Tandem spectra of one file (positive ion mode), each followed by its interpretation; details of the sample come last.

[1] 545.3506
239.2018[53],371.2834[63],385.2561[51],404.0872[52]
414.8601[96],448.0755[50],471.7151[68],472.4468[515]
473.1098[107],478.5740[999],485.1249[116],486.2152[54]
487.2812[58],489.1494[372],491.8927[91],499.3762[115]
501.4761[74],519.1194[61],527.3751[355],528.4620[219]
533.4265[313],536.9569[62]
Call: Tentative composition C31H50N2O4P+. This ion alone may not settle the call. Some main peaks are unassigned, so the spectrum may be mixed. Observed at 6.1 min.

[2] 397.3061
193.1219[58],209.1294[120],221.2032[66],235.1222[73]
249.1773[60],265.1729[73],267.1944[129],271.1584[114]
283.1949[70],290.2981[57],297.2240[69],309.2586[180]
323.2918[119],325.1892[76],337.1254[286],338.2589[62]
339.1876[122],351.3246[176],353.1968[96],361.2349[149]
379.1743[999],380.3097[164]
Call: The ion is C22H41N2O4+. This ion alone may not settle the call. Some main peaks are unassigned, so the spectrum may be mixed. Observed at 6.3 min.

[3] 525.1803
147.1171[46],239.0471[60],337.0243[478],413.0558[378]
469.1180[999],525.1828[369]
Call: Precursor loses C4H8 to 469.1180. Tentative composition C25H35O8P2+. Observed at 5.2 min.
Possible structures for C25H34O8P2 [M+H]+ (probability): CC(C)(C)c1ccc(OP2(=O)OCC3(COP(=O)(Oc4ccccc4)OC3)CO2)c(C(C)(C)C)c1 (in silico): 0.13; other: 0.87

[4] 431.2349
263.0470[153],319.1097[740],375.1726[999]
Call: Precursor loses C4H8 to 375.1726. Ranked ion formulas (unconfirmed): C25H36O4P+, score 0.29. Observed at 5.4 min.

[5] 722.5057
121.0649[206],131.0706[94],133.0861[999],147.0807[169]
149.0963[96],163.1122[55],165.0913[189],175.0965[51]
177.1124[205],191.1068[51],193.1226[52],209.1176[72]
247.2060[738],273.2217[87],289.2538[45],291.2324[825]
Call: Tentatively CCCCCCCCCc1ccc(OCCOCCOCCOCCOCCOCCOCCOCCOCCOCCOCCO)cc1 or a related isomer (C37H68O12, [M+NH4]+). Observed at 6.2 min.
Possible structures for C37H68O12 [M+NH4]+ (probability): CCCCCCCCCc1ccc(OCCOCCOCCOCCOCCOCCOCCOCCOCCOCCOCCO)cc1: 0.39; CCCCCCC(C)(C)c1ccc(OCCOCCOCCOCCOCCOCCOCCOCCOCCOCCOCCO)cc1: 0.05; CCC(C)CCC(CC)c1ccc(OCCOCCOCCOCCOCCOCCOCCOCCOCCOCCOCCO)cc1: 0.05; CCCCCC(C)(CC)c1ccc(OCCOCCOCCOCCOCCOCCOCCOCCOCCOCCOCCO)cc1: 0.04; other: 0.47

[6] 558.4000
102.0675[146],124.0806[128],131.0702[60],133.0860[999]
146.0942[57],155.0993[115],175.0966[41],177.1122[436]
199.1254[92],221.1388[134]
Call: Low-mass fragments fit 133.0860 C6H13O3+, 131.0702 C6H11O3+. Ranked ion formulas (unconfirmed): C30H56NO8+, score 0.76. Observed at 6.7 min.

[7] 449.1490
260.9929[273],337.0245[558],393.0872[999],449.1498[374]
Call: Precursor loses C4H8 to 393.0872. Ranked ion formulas (unconfirmed): C20H25N4O6S+, score 0.50; C19H31O8P2+, score 0.35; C24H27NaO5P+, score 0.08. The first would be C20H24N4O6S as [M+H]+. Observed at 5.0 min.

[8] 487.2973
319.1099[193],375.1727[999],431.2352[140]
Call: Precursor loses C4H8 to 431.2352. Fragments: 431.2352 C25H36O4P+, 375.1727 C21H28O4P+, 319.1099 C17H20O4P+. [M+H]+ of C29H43O4P; best candidate, uncertain: CC(C)(C)c1cc2c(c(C(C)(C)C)c1)OP(=O)(O)Oc1c(cc(C(C)(C)C)cc1C(C)(C)C)C2. Likely class: Organic phosphoric acids and derivatives. Observed at 5.2 min.
Possible structures for C29H43O4P [M+H]+ (probability): CC(C)(C)c1cc2c(c(C(C)(C)C)c1)OP(=O)(O)Oc1c(cc(C(C)(C)C)cc1C(C)(C)C)C2: 0.54; CC(C)(C)c1ccc2c(C(C)(C)C)c1Cc1c(C(C)(C)C)ccc(c1C(C)(C)C)OP(=O)(O)O2: 0.04; COP1(=O)Oc2c(cc(C(C)(C)C)cc2C(C)(C)C)-c2cc(C(C)(C)C)cc(C(C)(C)C)c2O1: 0.04; CC(C)(C)c1cc2c(c(C(C)(C)C)c1)Cc1c(cc(C(C)(C)C)cc1C(C)(C)C)OP(=O)(O)O2: 0.04; other: 0.34

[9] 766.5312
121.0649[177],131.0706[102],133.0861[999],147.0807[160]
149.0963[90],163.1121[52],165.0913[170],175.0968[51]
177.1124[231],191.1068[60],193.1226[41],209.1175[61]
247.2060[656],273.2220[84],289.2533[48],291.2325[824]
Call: Tentatively CCCCCCCCCc1ccc(OCCOCCOCCOCCOCCOCCOCCOCCOCCOCCOCCOCCO)cc1 or a related isomer (C39H72O13, [M+NH4]+). Likely class: Phenol ethers. Observed at 6.2 min.
Possible structures for C39H72O13 [M+NH4]+ (probability): CCCCCCCCCc1ccc(OCCOCCOCCOCCOCCOCCOCCOCCOCCOCCOCCOCCO)cc1: 0.36; CCC(C)CCC(CC)c1ccc(OCCOCCOCCOCCOCCOCCOCCOCCOCCOCCOCCOCCO)cc1: 0.04; CCCCCCC(C)(C)c1ccc(OCCOCCOCCOCCOCCOCCOCCOCCOCCOCCOCCOCCO)cc1: 0.03; other: 0.57

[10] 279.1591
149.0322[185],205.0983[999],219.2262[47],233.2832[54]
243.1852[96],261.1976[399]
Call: The ion is C16H23O4+. A better scan would help confirm this. Some main peaks are unassigned, so the spectrum may be mixed. Observed at 5.0 min.

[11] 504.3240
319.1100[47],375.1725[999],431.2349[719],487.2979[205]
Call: Precursor loses NH3 to 487.2979. Tentative composition C29H47NO4P+. Observed at 5.3 min.
Possible structures for C29H43O4P [M+NH4]+ (probability): CC(C)(C)c1cc2c(c(C(C)(C)C)c1)OP(=O)(O)Oc1c(cc(C(C)(C)C)cc1C(C)(C)C)C2: 0.47; other: 0.53

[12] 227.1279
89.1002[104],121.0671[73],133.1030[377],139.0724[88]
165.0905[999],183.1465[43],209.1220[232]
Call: Tentative composition C12H19O4+. Observed at 6.3 min.
Possible structures for C12H18O4 [M+H]+ (probability): 1,4,7,10-tetraoxadispiro[4.0.46.65]hexadec-13-ene, C1=CCCC2(OCCO2)C2(CC1)OCCO2: 0.14; CC1(CCC2OCCO2)C(=O)CCCC1=O: 0.05; other: 0.81

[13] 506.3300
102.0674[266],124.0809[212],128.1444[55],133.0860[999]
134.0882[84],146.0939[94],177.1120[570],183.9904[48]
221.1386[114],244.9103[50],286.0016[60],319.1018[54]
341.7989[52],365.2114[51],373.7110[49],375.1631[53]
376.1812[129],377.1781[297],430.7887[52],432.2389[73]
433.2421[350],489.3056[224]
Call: Ranked ion formulas (unconfirmed): C29H48NO4S+, score 0.67. Under C29H48NO4S+: main product ions: 433.2421 C25H37O4S+, 377.1781 C21H29O4S+, 128.1444 C8H18N+. Observed at 5.7 min.

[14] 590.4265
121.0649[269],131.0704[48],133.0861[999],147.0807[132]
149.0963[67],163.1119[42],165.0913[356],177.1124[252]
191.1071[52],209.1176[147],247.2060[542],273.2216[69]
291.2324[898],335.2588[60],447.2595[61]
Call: Tentatively CCCCCCCCCc1ccc(OCCOCCOCCOCCOCCOCCOCCOCCO)cc1 or a related isomer (C31H56O9, [M+NH4]+). Observed at 6.5 min.
Possible structures for C31H56O9 [M+NH4]+ (probability): CCCCCCCCCc1ccc(OCCOCCOCCOCCOCCOCCOCCOCCO)cc1: 0.32; CCCCCCC(C)(C)c1ccc(OCCOCCOCCOCCOCCOCCOCCOCCO)cc1: 0.06; CCC(C)CCC(CC)c1ccc(OCCOCCOCCOCCOCCOCCOCCOCCO)cc1: 0.04; CCCCC(CCCC)c1ccc(OCCOCCOCCOCCOCCOCCOCCOCCO)cc1: 0.04; CCCCCC(C)(CC)c1ccc(OCCOCCOCCOCCOCCOCCOCCOCCO)cc1: 0.03; other: 0.51

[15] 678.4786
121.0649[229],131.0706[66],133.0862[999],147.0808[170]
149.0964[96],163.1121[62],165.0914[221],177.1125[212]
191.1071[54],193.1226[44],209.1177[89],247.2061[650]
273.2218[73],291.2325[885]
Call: Tentatively CCCCCCCCCc1ccc(OCCOCCOCCOCCOCCOCCOCCOCCOCCOCCO)cc1 or a related isomer (C35H64O11, [M+NH4]+). Likely class: Phenol ethers. Observed at 6.3 min.
Possible structures for C35H64O11 [M+NH4]+ (probability): CCCCCCCCCc1ccc(OCCOCCOCCOCCOCCOCCOCCOCCOCCOCCO)cc1: 0.34; CC(C)CC(C)CC(C)c1ccc(OCCOCCOCCOCCOCCOCCOCCOCCOCCOCCO)cc1: 0.06; CCC(C)CCC(CC)c1ccc(OCCOCCOCCOCCOCCOCCOCCOCCOCCOCCO)cc1: 0.06; CCCCCCC(C)(C)c1ccc(OCCOCCOCCOCCOCCOCCOCCOCCOCCOCCO)cc1: 0.04; CC(C)CCCCCCc1ccc(OCCOCCOCCOCCOCCOCCOCCOCCOCCOCCO)cc1: 0.03; other: 0.47

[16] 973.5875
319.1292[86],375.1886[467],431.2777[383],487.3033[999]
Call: Tentative composition C58H87O8P2+. A better scan would help confirm this. Observed at 5.9 min.

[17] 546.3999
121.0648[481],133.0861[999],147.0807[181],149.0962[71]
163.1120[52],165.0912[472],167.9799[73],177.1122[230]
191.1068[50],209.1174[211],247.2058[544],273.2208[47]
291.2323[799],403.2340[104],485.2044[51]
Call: Tentatively CCCCCCCCCc1ccc(OCCOCCOCCOCCOCCOCCOCCO)cc1 or a related isomer (C29H52O8, [M+NH4]+). Observed at 6.7 min.
Possible structures for C29H52O8 [M+NH4]+ (probability): CCCCCCCCCc1ccc(OCCOCCOCCOCCOCCOCCOCCO)cc1: 0.21; CCCCCCC(C)(C)c1ccc(OCCOCCOCCOCCOCCOCCOCCO)cc1: 0.17; other: 0.62

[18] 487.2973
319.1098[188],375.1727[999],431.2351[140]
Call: Precursor loses C4H8 to 431.2351. [M+H]+ of C29H43O4P; best candidate, uncertain: CC(C)(C)c1cc2c(c(C(C)(C)C)c1)OP(=O)(O)Oc1c(cc(C(C)(C)C)cc1C(C)(C)C)C2. Likely class: Organic phosphoric acids and derivatives. Observed at 5.8 min.
Possible structures for C29H43O4P [M+H]+ (probability): CC(C)(C)c1cc2c(c(C(C)(C)C)c1)OP(=O)(O)Oc1c(cc(C(C)(C)C)cc1C(C)(C)C)C2: 0.54; CC(C)(C)c1ccc2c(C(C)(C)C)c1Cc1c(C(C)(C)C)ccc(c1C(C)(C)C)OP(=O)(O)O2: 0.04; COP1(=O)Oc2c(cc(C(C)(C)C)cc2C(C)(C)C)-c2cc(C(C)(C)C)cc(C(C)(C)C)c2O1: 0.04; CC(C)(C)c1cc2c(c(C(C)(C)C)c1)Cc1c(cc(C(C)(C)C)cc1C(C)(C)C)OP(=O)(O)O2: 0.04; other: 0.34

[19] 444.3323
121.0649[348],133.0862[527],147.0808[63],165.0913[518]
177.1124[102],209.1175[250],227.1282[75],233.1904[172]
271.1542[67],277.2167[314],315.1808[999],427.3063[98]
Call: Fragments: 315.1808 C16H27O6+, 165.0913 C10H13O2+. Likely CC(C)(C)CC(C)(C)c1ccc(OCCOCCOCCOCCOCCO)cc1 (C24H42O6, [M+NH4]+). Likely class: Benzene and substituted derivatives. Observed at 6.0 min.
Possible structures for C24H42O6 [M+NH4]+ (probability): CC(C)(C)CC(C)(C)c1ccc(OCCOCCOCCOCCOCCO)cc1: 0.71; CCCCCC(C)(C)c1ccc(OCCOCCOCCOCCOCCO)cc1: 0.04; other: 0.25

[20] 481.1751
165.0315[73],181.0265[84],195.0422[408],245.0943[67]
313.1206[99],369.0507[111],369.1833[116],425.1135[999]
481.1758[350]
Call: Precursor loses C4H8 to 425.1135. Ranked ion formulas (unconfirmed): C20H35O9P2+, score 0.46; C25H31NaO6P+, score 0.19. Observed at 5.1 min.

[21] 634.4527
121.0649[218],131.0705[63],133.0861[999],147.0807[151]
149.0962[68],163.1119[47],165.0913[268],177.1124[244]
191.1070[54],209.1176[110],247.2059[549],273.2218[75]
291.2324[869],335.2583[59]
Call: Assigned ions: 291.2324 C19H31O2+, 247.2059 C17H27O+, 165.0913 C10H13O2+, 133.0861 C6H13O3+. [M+NH4]+ of C33H60O10; best candidate, uncertain: Nonoxynol-9, CCCCCCCCCc1ccc(OCCOCCOCCOCCOCCOCCOCCOCCOCCO)cc1. Likely class: Phenol ethers. Observed at 6.4 min.
Possible structures for C33H60O10 [M+NH4]+ (probability): Nonoxynol-9, CCCCCCCCCc1ccc(OCCOCCOCCOCCOCCOCCOCCOCCOCCO)cc1: 0.52; CCC(C)CCC(CC)c1ccc(OCCOCCOCCOCCOCCOCCOCCOCCOCCO)cc1: 0.07; CCC(C)CC(C)(CC)c1ccc(OCCOCCOCCOCCOCCOCCOCCOCCOCCO)cc1: 0.06; CCCCCCC(C)(C)c1ccc(OCCOCCOCCOCCOCCOCCOCCOCCOCCO)cc1: 0.05; other: 0.30

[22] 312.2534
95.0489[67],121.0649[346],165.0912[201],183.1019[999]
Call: [M+NH4]+ of C18H30O3; best candidate, uncertain: NP-40, CC(C)(C)CC(C)(C)c1ccc(OCCOCCO)cc1. Observed at 6.4 min.
Possible structures for C18H30O3 [M+NH4]+ (probability): NP-40, CC(C)(C)CC(C)(C)c1ccc(OCCOCCO)cc1: 0.50; other: 0.50

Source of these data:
Acquired on: LTQ Velos ETD
Sample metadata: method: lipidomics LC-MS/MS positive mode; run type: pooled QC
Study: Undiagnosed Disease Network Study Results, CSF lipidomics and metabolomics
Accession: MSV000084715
